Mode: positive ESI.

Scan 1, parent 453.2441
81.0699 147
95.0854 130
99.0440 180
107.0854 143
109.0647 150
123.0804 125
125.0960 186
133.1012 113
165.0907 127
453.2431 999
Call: Tentative composition C22H38NaO8+. Another ion of the same compound would help confirm this. Confidence 0.54. Retention 4.1 min.
Assigned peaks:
453.2431: precursor
165.0907: C10H13O2+
133.1012: C10H13+
109.0647: C7H9O+
107.0854: C8H11+
99.0440: C5H7O2+
95.0854: C7H11+
81.0699: C6H9+

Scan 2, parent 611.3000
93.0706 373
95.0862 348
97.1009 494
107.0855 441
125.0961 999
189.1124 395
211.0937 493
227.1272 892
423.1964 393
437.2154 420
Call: Low-mass fragments fit 107.0855 C8H11+, 97.1009 C7H13+, 95.0862 C7H11+, 93.0706 C7H9+. Retention 4.2 min.

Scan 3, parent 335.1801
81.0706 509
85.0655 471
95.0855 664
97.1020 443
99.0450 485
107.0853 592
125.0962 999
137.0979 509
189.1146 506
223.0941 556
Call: Low-mass fragments fit 107.0853 C8H11+, 99.0450 C5H7O2+, 97.1020 C7H13+, 95.0855 C7H11+, 85.0655 C5H9O+, 81.0706 C6H9+. Retention 4.3 min.

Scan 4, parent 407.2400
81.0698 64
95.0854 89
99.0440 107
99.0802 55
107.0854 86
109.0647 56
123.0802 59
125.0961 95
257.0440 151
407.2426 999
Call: Low-mass fragments fit 107.0854 C8H11+, 95.0854 C7H11+, 81.0698 C6H9+. Retention 4.1 min.

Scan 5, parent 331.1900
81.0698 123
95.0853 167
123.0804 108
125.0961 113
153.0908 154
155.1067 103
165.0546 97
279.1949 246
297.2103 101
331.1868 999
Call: Tentative composition C18H28NaO4+. Another ion of the same compound would help confirm this. Confidence 0.90. Retention 4.2 min.
Assigned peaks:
331.1868: precursor
165.0546: C9H9O3+
155.1067: C9H15O2+
153.0908: C9H13O2+
95.0853: C7H11+
81.0698: C6H9+

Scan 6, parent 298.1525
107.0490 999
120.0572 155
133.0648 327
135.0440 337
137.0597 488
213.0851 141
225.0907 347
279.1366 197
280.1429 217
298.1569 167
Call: Neutral losses: H2O to 280.1429. Formula candidates: C17H20N3O2+ (score 0.55, explains 88%). If right, neutral C17H19N3O2, [M+H]+. Assuming C17H20N3O2+: main product ions: 280.1429 C17H18N3O+, 225.0907 C15H13O2+, 137.0597 C8H9O2+, 135.0440 C8H7O2+, 133.0648 C9H9O+, 107.0490 C7H7O+. Retention 4.2 min.

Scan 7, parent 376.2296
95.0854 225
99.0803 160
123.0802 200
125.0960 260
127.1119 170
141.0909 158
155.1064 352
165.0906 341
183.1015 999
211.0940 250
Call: Low-mass fragments fit 95.0854 C7H11+. Retention 4.2 min.

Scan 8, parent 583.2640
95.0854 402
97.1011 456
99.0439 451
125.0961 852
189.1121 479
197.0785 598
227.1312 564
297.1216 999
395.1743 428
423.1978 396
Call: Low-mass fragments fit 97.1011 C7H13+, 95.0854 C7H11+. Retention 4.3 min.

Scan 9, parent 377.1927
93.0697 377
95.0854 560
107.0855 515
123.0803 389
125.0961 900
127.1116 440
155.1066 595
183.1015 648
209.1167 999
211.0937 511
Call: Low-mass fragments fit 107.0855 C8H11+, 95.0854 C7H11+, 93.0697 C7H9+. Formula candidates: C16H29N2O8+ (score 0.11, explains 100%). Retention 4.2 min.

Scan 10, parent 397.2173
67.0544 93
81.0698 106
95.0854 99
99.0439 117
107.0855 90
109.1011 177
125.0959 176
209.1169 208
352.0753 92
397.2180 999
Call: Low-mass fragments fit 109.1011 C8H13+, 107.0855 C8H11+, 95.0854 C7H11+, 81.0698 C6H9+, 67.0544 C5H7+. Formula candidates: C16H33N2O9+ (score 0.09, explains 95%). Retention 4.2 min.

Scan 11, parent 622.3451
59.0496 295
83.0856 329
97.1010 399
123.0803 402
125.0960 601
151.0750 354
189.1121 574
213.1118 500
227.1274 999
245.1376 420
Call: Low-mass fragments fit 97.1010 C7H13+, 83.0856 C6H11+, 59.0496 C3H7O+. Retention 4.1 min.

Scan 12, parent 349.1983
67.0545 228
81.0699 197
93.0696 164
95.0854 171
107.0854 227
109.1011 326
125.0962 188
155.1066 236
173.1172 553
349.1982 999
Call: Tentative composition C20H29O5+. May be an in-source fragment. Confidence 0.90. Retention 4.2 min.
Assigned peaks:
349.1982: precursor
173.1172: C9H17O3+
155.1066: C9H15O2+
109.1011: C8H13+
107.0854: C8H11+
95.0854: C7H11+
93.0696: C7H9+
81.0699: C6H9+
67.0545: C5H7+

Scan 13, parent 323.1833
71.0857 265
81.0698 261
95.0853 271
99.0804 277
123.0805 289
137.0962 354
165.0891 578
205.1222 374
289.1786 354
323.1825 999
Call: Low-mass fragments fit 95.0853 C7H11+, 81.0698 C6H9+, 71.0857 C5H11+. Retention 4.3 min.

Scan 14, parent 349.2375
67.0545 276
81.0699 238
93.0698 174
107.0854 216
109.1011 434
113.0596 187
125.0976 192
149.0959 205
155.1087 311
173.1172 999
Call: Tentative composition C21H33O4+. Another ion of the same compound would help confirm this. Confidence 0.58. Retention 4.2 min.
Assigned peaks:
173.1172: C9H17O3+
149.0959: C10H13O+
113.0596: C6H9O2+
109.1011: C8H13+
107.0854: C8H11+
93.0698: C7H9+
81.0699: C6H9+
67.0545: C5H7+

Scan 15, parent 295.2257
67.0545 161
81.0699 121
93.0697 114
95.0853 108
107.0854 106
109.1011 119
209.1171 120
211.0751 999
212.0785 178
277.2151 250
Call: Likely formula C18H30O3 ([M+H]+, ion C18H31O3+). Some main peaks are unassigned, so the spectrum may be mixed. Retention 4.2 min.

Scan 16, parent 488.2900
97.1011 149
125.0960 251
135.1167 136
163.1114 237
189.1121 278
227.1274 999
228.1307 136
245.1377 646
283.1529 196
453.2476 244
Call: Low-mass fragments fit 135.1167 C10H15+, 97.1011 C7H13+. Retention 4.3 min.

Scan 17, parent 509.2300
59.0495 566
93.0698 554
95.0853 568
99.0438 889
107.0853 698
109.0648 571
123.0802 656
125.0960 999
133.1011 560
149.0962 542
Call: Low-mass fragments fit 133.1011 C10H13+, 107.0853 C8H11+, 95.0853 C7H11+, 93.0698 C7H9+, 59.0495 C3H7O+. Retention 4.2 min.

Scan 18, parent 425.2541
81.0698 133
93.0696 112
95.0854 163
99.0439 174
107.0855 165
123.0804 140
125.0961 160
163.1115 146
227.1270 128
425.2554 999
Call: Tentative composition C23H37O7+. A better scan would help confirm this. Confidence 0.81. Retention 4.2 min.
Assigned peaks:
425.2554: precursor
227.1270: C12H19O4+
163.1115: C11H15O+
107.0855: C8H11+
99.0439: C5H7O2+
95.0854: C7H11+
93.0696: C7H9+
81.0698: C6H9+

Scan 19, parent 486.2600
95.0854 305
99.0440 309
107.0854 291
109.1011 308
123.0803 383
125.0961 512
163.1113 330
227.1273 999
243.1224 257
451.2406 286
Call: Low-mass fragments fit 109.1011 C8H13+, 107.0854 C8H11+, 95.0854 C7H11+. Retention 4.2 min.

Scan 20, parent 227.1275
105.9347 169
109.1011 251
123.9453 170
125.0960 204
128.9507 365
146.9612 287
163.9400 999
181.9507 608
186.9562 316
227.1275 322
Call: Tentative composition C12H19O4+. A better scan would help confirm this. Some main peaks are unassigned, so the spectrum may be mixed. Retention 4.3 min.

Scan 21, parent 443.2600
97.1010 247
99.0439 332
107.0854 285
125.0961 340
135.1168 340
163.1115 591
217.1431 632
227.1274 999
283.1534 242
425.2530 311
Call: Tentative composition C23H39O8+. Confidence 0.56. Retention 4.2 min.
Assigned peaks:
425.2530: C23H37O7+ loss of H2O
283.1534: C15H23O5+
227.1274: C12H19O4+
217.1431: C11H21O4+
163.1115: C11H15O+
135.1168: C10H15+
107.0854: C8H11+
99.0439: C5H7O2+
97.1010: C7H13+

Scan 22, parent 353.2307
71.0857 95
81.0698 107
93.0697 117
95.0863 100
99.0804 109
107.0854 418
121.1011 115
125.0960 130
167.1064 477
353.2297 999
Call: Likely formula C20H32O5 ([M+H]+, ion C20H33O5+). A better scan would help confirm this. Confidence 0.76. Retention 4.2 min.
Assigned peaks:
353.2297: precursor
167.1064: C10H15O2+
121.1011: C9H13+
107.0854: C8H11+
99.0804: C6H11O+
95.0863: C7H11+
93.0697: C7H9+
81.0698: C6H9+
71.0857: C5H11+

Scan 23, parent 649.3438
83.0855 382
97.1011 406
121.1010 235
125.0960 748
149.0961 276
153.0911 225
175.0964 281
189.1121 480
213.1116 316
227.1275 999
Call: Tentative composition C31H53O14+. Another ion of the same compound would help confirm this. Confidence 0.61. Retention 4.2 min.
Assigned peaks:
227.1275: C12H19O4+
213.1116: C11H17O4+
189.1121: C9H17O4+
175.0964: C8H15O4+
153.0911: C9H13O2+
149.0961: C10H13O+
121.1010: C9H13+
97.1011: C7H13+
83.0855: C6H11+

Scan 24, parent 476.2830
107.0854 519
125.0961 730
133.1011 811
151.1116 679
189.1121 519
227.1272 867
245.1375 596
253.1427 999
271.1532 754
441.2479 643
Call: Likely formula C23H38O9 ([M+NH4]+, ion C23H42NO9+). A better scan would help confirm this. Confidence 0.89. Retention 4.2 min.
Assigned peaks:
441.2479: C23H37O8+ loss of H2O + NH3
271.1532: C14H23O5+
253.1427: C14H21O4+
245.1375: C12H21O5+
227.1272: C12H19O4+
189.1121: C9H17O4+
151.1116: C10H15O+
133.1011: C10H13+
107.0854: C8H11+

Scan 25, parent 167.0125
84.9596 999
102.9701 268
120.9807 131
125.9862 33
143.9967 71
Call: Likely inorganic or metal-containing ion. Confidence 0.80. Retention 4.2 min.

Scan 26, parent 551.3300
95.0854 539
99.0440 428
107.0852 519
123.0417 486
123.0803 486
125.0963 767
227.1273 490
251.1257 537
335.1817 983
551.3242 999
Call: Low-mass fragments fit 107.0852 C8H11+, 95.0854 C7H11+. Retention 4.3 min.

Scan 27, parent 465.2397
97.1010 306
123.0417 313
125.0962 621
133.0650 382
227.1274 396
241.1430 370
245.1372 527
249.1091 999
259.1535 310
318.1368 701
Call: Low-mass fragments fit 97.1010 C7H13+. Retention 4.1 min.

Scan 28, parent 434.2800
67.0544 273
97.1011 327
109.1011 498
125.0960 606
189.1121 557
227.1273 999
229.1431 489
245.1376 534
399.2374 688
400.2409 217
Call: Low-mass fragments fit 109.1011 C8H13+, 97.1011 C7H13+, 67.0544 C5H7+. Retention 4.2 min.

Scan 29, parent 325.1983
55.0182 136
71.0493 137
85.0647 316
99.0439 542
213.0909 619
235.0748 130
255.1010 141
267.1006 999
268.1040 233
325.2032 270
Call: The ion is C18H29O5+. A better scan would help confirm this. Retention 4.1 min.

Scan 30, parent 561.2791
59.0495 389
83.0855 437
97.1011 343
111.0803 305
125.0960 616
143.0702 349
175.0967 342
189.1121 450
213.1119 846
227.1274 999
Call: Low-mass fragments fit 97.1011 C7H13+, 83.0855 C6H11+, 59.0495 C3H7O+. Retention 4.3 min.

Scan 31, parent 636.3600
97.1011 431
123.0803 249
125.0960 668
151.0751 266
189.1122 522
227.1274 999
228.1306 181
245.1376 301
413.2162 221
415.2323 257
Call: Tentative composition C30H54NO13+. Retention 4.3 min.
Assigned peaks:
415.2323: C21H35O8+
413.2162: C21H33O8+
245.1376: C12H21O5+
227.1274: C12H19O4+
189.1122: C9H17O4+
151.0751: C9H11O2+
97.1011: C7H13+

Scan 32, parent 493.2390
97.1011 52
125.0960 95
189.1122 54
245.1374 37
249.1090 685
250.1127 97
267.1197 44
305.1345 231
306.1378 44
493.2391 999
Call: Likely formula C24H38O9 ([M+Na]+, ion C24H38NaO9+). Confidence 0.86. Retention 4.3 min.
Assigned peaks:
493.2391: precursor
305.1345: C15H22NaO5+
267.1197: C12H20NaO5+
249.1090: C12H18NaO4+
189.1122: C9H17O4+
97.1011: C7H13+

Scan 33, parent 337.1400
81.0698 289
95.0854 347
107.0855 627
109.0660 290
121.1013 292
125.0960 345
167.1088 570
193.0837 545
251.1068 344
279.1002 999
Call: Tentative composition C19H22NaO4+. Confidence 0.57. Retention 4.2 min.
Assigned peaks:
251.1068: C17H15O2+ loss of C2H7NaO2
193.0837: C9H14NaO3+
121.1013: C9H13+
109.0660: C7H9O+
107.0855: C8H11+
95.0854: C7H11+
81.0698: C6H9+

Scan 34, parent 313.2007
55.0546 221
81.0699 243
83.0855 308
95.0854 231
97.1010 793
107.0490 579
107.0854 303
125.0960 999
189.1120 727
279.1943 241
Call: Tentative composition C17H29O5+. Confidence 0.88. Retention 4.3 min.
Assigned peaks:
189.1120: C9H17O4+
107.0854: C8H11+
107.0490: C7H7O+
97.1010: C7H13+
95.0854: C7H11+
83.0855: C6H11+
81.0699: C6H9+
55.0546: C4H7+

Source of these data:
Species: Homo sapiens
Instrument: Q Exactive
Preparation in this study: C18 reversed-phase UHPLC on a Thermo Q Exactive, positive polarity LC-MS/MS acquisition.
Material: feces
Method: C18 RP-UHPLC, positive mode, Q Exactive
Project: ONR HumanStudy
Keywords: Sleep
MassIVE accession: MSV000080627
